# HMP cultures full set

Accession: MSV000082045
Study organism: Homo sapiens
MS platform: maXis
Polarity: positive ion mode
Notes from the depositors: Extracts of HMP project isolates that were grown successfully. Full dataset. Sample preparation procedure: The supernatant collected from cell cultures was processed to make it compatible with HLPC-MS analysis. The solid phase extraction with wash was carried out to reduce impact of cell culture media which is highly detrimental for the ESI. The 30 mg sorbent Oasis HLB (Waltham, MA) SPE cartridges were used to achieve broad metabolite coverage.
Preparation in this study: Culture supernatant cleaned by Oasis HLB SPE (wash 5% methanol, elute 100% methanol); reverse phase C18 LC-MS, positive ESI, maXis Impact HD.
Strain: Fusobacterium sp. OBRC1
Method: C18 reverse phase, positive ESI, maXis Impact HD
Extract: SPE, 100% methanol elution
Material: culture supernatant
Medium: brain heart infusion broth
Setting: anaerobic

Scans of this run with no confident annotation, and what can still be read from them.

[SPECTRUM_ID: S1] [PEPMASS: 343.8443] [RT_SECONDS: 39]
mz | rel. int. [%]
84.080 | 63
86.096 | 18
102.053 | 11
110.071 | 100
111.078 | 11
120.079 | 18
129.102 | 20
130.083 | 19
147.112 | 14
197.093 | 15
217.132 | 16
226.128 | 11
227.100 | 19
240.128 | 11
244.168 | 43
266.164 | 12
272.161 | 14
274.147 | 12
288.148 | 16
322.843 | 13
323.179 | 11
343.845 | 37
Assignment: By mass alone: 129.102 C6H13N2O+, 86.096 C5H12N+, 84.080 C5H10N+. No confident formula. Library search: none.

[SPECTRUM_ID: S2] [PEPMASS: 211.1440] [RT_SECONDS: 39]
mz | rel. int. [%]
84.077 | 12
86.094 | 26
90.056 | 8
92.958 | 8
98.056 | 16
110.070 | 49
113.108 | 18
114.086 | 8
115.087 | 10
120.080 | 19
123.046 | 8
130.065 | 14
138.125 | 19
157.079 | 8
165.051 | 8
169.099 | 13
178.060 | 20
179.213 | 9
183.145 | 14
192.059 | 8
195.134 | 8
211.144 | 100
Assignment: Tentative composition C11H19N2O2+.

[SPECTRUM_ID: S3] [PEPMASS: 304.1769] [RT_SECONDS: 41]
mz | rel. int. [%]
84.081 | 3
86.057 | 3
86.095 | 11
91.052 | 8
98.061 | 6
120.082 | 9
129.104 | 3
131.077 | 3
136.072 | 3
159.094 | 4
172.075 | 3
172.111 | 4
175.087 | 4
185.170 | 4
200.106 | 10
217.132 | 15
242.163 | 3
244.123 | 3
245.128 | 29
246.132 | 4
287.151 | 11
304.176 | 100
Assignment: Likely N=C(N)NCCCC1NC(=O)C(Cc2ccccc2)NC1=O or a close isomer (C15H21N5O2, [M+H]+). Estimated probability 0.71.
Peak assignments: m/z 304.176 precursor; m/z 287.151 C15H19N4O2+ (NH3 lost); m/z 245.128 C14H17N2O2+ (CH5N3 lost); m/z 217.132 C13H17N2O+ (C2H5N3O lost); m/z 200.106 C13H14NO+; m/z 175.087 C10H11N2O+; m/z 172.111 C12H14N+; m/z 172.075 C11H10NO+; m/z 86.095 C5H12N+; m/z 84.081 C5H10N+
Candidates for C15H21N5O2 [M+H]+, with the chance of each: N=C(N)NCCCC1NC(=O)C(Cc2ccccc2)NC1=O (0.71); none of these (0.29)

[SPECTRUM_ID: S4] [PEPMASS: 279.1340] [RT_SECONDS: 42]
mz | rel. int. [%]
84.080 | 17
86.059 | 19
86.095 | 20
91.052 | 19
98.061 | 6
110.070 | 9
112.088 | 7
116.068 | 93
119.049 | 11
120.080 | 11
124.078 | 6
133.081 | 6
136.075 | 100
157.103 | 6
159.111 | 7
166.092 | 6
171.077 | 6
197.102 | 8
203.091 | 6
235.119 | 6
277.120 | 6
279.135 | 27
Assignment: Tentatively tyrosyl-proline, NC(Cc1ccc(O)cc1)C(=O)N1CCCC1C(=O)O or a related isomer (C14H18N2O4, [M+H]+). Estimated probability 0.65.
Peak assignments: m/z 279.135 precursor; m/z 159.111 C7H15N2O2+; m/z 136.075 C8H10NO+; m/z 119.049 C8H7O+; m/z 98.061 C5H8NO+; m/z 86.095 C5H12N+; m/z 86.059 C4H8NO+; m/z 84.080 C5H10N+
Candidates for C14H18N2O4 [M+H]+, with the chance of each: tyrosyl-proline, NC(Cc1ccc(O)cc1)C(=O)N1CCCC1C(=O)O (0.36); none of these (0.64)

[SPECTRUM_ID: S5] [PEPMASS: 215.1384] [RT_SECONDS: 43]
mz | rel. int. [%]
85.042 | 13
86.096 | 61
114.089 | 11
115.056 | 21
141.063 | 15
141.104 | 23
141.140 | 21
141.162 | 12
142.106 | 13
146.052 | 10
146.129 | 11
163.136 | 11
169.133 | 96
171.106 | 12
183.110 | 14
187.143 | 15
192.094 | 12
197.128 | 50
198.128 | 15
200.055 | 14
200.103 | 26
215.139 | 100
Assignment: C10H19N2O3+; most likely C10H18N2O3 as [M+H]+. No structure assigned.

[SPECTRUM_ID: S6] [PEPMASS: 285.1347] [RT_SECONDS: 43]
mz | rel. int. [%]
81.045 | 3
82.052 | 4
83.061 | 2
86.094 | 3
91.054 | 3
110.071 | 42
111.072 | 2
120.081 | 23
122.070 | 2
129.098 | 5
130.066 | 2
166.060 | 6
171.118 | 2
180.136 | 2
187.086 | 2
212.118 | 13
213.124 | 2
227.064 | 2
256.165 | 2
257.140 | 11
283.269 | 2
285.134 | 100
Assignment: Tentatively CYCLO(-HIS-PHE), O=C1NC(Cc2cnc[nH]2)C(=O)NC1Cc1ccccc1 or a related isomer (C15H16N4O2, [M+H]+). Estimated probability 0.60.
Peak assignments: m/z 285.134 precursor; m/z 257.140 C14H17N4O+ (CO lost); m/z 212.118 C13H14N3+ (C2H3NO2 lost); m/z 187.086 C11H11N2O+ (C4H6N2O lost); m/z 166.060 C7H8N3O2+; m/z 130.066 C9H8N+; m/z 110.071 C5H8N3+; m/z 91.054 C7H7+; m/z 83.061 C4H7N2+; m/z 81.045 C4H5N2+
Candidates for C15H16N4O2 [M+H]+, with the chance of each: CYCLO(-HIS-PHE), O=C1NC(Cc2cnc[nH]2)C(=O)NC1Cc1ccccc1 (0.60); none of these (0.40)

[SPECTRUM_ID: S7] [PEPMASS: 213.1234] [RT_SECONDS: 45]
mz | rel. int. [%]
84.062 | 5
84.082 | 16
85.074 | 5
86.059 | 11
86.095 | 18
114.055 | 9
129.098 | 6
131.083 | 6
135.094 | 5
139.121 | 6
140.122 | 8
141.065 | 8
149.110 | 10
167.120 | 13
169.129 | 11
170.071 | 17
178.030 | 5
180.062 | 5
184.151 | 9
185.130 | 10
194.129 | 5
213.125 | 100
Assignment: By mass alone: 114.055 C5H8NO2+, 86.059 C4H8NO+. No confident formula. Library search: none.

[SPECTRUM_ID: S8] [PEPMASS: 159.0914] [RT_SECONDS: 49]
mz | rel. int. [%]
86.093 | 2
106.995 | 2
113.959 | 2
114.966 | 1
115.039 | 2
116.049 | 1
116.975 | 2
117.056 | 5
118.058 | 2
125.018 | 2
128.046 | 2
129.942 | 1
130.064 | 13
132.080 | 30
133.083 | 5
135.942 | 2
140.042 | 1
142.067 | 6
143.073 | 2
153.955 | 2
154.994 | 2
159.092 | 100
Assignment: Ion formula C10H11N2+; adduct and structure open. This scan alone may not settle the call. Estimated probability 0.98.
Peak assignments: m/z 159.092 precursor; m/z 132.080 C9H10N+ (HCN lost); m/z 130.064 C9H8N+ (CH3N lost); m/z 117.056 C8H7N+•; m/z 116.049 C8H6N+ (C2H5N lost)
Candidates, with the chance of each: 1,2,3,4-tetrahydropyrrolo[2,3-b]indole, c1ccc2c3c([nH]c2c1)NCC3 as [M+H]+ (0.17); 2-amino-1-(1H-indol-3-yl)ethanol, NCC(O)c1c[nH]c2ccccc12 as [M+H-H2O]+ (0.03); none of these (0.80)

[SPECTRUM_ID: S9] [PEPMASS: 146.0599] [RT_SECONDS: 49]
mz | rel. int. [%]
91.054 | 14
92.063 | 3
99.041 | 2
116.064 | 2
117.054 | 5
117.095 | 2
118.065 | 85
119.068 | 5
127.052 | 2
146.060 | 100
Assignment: Ion formula C9H8NO+; adduct and structure open. This scan alone may not settle the call. Estimated probability 0.97.
Peak assignments: m/z 146.060 precursor; m/z 118.065 C8H8N+ (CO lost); m/z 91.054 C7H7+ (C2HNO lost)

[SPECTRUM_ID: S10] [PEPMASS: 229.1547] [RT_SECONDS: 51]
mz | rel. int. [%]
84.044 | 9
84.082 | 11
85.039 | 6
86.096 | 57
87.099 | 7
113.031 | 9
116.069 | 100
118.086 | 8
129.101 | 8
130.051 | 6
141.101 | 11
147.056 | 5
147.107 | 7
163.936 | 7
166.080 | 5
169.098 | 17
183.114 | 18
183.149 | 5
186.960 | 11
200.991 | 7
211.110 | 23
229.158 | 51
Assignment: Candidate ion formulas, none certain: C11H21N2O3+, score 0.63. Top candidate: [M+H]+ of C11H20N2O3. Assuming C11H21N2O3+: assigned ions: 183.149 C10H19N2O+, 141.101 C7H13N2O+, 129.101 C6H13N2O+, 118.086 C5H12NO2+, 116.069 C5H10NO2+, 86.096 C5H12N+, 85.039 C3H5N2O+, 84.044 C4H6NO+. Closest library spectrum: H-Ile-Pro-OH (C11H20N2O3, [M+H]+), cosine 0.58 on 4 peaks; too weak to name it.

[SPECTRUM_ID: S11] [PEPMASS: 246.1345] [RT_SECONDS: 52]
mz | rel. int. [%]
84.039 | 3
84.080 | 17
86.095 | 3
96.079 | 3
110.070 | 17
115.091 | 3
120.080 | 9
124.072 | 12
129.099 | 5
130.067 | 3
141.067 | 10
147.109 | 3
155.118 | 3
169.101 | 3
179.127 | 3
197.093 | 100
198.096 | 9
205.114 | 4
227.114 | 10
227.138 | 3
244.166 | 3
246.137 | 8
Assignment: Neutral losses: C6H10O5 to 84.080. By mass alone: 84.080 C5H10N+. No confident formula. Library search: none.

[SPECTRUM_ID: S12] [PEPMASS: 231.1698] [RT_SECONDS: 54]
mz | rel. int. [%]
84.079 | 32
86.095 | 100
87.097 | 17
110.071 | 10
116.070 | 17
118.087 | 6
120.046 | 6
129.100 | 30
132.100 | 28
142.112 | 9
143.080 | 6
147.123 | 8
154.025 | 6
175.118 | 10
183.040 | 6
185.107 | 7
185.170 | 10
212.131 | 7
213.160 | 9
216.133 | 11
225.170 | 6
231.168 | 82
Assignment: C11H23N2O3+; most likely C11H22N2O3 as [M+H]+. No structure assigned. Estimated probability 0.84.
Peak assignments: m/z 231.168 precursor; m/z 213.160 C11H21N2O2+ (H2O lost); m/z 143.080 C6H11N2O2+ (C5H12O lost); m/z 116.070 C5H10NO2+; m/z 86.095 C5H12N+; m/z 84.079 C5H10N+

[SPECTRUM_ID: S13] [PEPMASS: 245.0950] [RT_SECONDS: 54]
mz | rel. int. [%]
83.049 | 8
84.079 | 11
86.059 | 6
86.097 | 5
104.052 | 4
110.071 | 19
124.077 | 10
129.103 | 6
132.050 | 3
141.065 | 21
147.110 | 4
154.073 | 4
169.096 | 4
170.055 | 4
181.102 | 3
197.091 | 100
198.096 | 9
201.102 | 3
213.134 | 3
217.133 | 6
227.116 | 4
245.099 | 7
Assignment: Tentatively CSCCC1NC(=O)C2CC(O)CN2C1=O or a related isomer (C10H16N2O3S, [M+H]+). Estimated probability 0.58.
Peak assignments: m/z 197.091 C9H13N2O3+ (CH4S lost); m/z 169.096 C8H13N2O2+ (C2H4OS lost); m/z 141.065 C6H9N2O2+; m/z 104.052 C4H10NS+; m/z 86.097 C5H12N+; m/z 86.059 C4H8NO+; m/z 84.079 C5H10N+; m/z 83.049 C5H7O+
Candidates for C10H16N2O3S [M+H]+, with the chance of each: CSCCC1NC(=O)C2CC(O)CN2C1=O (0.58); none of these (0.42)

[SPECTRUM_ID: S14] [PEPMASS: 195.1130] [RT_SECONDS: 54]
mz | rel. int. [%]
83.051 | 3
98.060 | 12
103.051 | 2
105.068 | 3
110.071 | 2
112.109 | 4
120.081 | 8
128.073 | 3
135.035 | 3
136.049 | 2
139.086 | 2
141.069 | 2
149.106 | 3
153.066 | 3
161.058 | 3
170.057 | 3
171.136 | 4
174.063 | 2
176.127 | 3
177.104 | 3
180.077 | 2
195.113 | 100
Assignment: Tentative composition C10H15N2O2+.

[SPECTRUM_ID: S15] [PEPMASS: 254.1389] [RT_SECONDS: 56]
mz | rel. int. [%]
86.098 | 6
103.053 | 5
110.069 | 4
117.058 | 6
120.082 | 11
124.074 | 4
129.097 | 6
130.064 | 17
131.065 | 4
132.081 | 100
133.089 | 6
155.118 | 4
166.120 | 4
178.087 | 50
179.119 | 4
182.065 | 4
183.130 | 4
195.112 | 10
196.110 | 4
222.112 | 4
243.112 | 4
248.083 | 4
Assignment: C13H20NO4+; most likely C13H19NO4 as [M+H]+. No structure assigned. Estimated probability 0.83.
Peak assignments: m/z 132.081 C9H10N+; m/z 130.064 C9H8N+; m/z 103.053 C8H7+
Candidates for C13H19NO4 [M+H]+, with the chance of each: methyl 3-[bis(2-hydroxyethyl)amino]-4-methylbenzoate, COC(=O)c1ccc(C)c(N(CCO)CCO)c1 (0.14); none of these (0.86)

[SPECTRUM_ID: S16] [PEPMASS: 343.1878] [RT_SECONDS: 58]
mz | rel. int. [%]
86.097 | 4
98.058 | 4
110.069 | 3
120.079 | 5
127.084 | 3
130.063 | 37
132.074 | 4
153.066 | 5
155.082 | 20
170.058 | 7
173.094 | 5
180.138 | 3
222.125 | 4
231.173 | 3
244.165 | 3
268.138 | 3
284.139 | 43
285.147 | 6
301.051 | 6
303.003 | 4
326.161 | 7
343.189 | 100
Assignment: Neutral losses: NH3 to 326.161. By mass alone: 86.097 C5H12N+. No confident formula. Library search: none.

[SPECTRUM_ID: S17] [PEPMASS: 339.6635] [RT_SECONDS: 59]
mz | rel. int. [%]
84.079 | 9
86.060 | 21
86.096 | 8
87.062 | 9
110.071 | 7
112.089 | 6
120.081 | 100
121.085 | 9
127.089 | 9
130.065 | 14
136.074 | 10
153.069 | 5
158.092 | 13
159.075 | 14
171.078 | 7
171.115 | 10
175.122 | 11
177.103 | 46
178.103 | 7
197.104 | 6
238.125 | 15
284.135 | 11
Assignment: By mass alone: 130.065 C9H8N+, 86.096 C5H12N+, 86.060 C4H8NO+. No confident formula. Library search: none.

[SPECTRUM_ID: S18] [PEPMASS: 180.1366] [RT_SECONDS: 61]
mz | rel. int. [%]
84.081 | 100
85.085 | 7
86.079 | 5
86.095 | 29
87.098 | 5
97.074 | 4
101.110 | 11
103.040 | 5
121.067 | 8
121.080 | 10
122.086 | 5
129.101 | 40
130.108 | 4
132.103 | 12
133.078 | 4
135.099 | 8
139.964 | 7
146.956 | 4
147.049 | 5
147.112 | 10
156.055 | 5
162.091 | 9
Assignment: By mass alone: 84.081 C5H10N+. No confident formula. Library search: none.

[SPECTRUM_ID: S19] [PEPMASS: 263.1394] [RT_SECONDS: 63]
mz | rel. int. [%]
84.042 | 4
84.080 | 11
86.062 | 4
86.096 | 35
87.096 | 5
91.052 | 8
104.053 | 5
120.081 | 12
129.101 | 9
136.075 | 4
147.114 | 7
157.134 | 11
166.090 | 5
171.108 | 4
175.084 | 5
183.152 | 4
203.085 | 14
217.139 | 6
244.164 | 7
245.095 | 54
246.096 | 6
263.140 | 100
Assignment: Tentative composition C14H19N2O3+. This scan alone may not settle the call.

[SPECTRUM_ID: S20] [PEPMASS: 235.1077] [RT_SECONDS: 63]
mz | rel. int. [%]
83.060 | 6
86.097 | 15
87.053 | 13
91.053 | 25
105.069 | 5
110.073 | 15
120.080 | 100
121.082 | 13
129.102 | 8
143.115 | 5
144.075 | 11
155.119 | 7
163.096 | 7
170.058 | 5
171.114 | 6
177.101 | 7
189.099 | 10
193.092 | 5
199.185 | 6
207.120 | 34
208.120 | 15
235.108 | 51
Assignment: C12H15N2O3+; most likely C12H14N2O3 as [M+H]+. No structure assigned. Estimated probability 0.84.
Peak assignments: m/z 235.108 precursor; m/z 177.101 C10H13N2O+ (C2H2O2 lost); m/z 105.069 C8H9+; m/z 91.053 C7H7+; m/z 83.060 C4H7N2+
Candidates for C12H14N2O3 [M+H]+, with the chance of each: C=NCC(=O)NC(Cc1ccccc1)C(=O)O (0.14); CYCLO(-PHE-SER), O=C1NC(Cc2ccccc2)C(=O)NC1CO (0.07); none of these (0.79)

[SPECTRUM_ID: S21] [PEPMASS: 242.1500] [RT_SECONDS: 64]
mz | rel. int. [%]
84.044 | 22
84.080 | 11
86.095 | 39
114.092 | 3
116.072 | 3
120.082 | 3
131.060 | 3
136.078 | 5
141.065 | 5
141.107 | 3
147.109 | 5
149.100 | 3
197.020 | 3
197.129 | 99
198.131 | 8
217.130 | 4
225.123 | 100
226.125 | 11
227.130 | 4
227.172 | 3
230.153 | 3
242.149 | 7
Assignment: Tentatively CC(C)CC1NC(=O)C(CCC(N)=O)NC1=O or a related isomer (C11H19N3O3, [M+H]+). Estimated probability 0.60.
Peak assignments: m/z 242.149 precursor; m/z 225.123 C11H17N2O3+ (NH3 lost); m/z 197.129 C10H17N2O2+ (CH3NO lost); m/z 141.065 C6H9N2O2+; m/z 86.095 C5H12N+; m/z 84.080 C5H10N+; m/z 84.044 C4H6NO+
Candidates for C11H19N3O3 [M+H]+, with the chance of each: CC(C)CC1NC(=O)C(CCC(N)=O)NC1=O (0.60); 3-(5-butan-2-yl-3,6-dioxopiperazin-2-yl)propanamide, CCC(C)C1NC(=O)C(CCC(N)=O)NC1=O (in silico) (0.03); none of these (0.37)

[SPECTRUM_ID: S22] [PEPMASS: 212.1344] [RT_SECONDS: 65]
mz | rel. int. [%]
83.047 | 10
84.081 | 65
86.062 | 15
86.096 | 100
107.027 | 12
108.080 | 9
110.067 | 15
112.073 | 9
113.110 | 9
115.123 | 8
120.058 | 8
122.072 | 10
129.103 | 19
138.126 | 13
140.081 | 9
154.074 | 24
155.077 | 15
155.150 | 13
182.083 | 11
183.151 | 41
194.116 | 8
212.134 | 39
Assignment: By mass alone: 86.096 C5H12N+. No confident formula. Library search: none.
